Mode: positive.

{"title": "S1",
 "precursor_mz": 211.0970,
 "peakList": [[89.060,8,"C4H9O2+"],[105.017,8,"C3H5O4+"],[105.034,23,"C7H5O+ benzoyl"],[149.060,100,"C9H9O2+ (loss of C2H6O2)"],[149.937,4],[150.065,13],[190.955,7],[196.951,11],[199.219,3]]}
Call: [M+H]+ of C11H14O4, probably 2-(2-Hydroxyethoxy)ethyl benzoate, O=C(OCCOCCO)c1ccccc1. Likely class: Benzene and substituted derivatives. Estimated probability 0.73. tR 0.9 min.
Structure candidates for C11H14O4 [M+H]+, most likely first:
- 2-(2-Hydroxyethoxy)ethyl benzoate, O=C(OCCOCCO)c1ccccc1 73%
- not listed 27%

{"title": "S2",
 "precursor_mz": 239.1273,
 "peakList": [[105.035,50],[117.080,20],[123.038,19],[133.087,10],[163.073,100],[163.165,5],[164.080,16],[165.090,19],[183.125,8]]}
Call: Composition C13H19O4+; not identified further. A better scan would help confirm this. Some main peaks are unassigned, so the spectrum may be mixed. tR 0.9 min.

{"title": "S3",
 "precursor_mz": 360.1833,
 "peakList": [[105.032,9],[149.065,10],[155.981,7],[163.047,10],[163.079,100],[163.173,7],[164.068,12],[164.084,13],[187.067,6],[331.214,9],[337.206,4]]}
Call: Composition C20H26NO5+; not identified further. A better scan would help confirm this. Some main peaks are unassigned, so the spectrum may be mixed. tR 1.0 min.

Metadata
Sample origin: Homo sapiens
Mass spectrometer: maXis
Study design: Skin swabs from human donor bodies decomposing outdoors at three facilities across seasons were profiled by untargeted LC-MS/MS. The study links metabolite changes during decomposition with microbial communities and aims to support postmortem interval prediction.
Treatment: decomposition of donor body outdoors
Material: skin swab
Clinical group: deceased
Extract: 80% methanol
Method: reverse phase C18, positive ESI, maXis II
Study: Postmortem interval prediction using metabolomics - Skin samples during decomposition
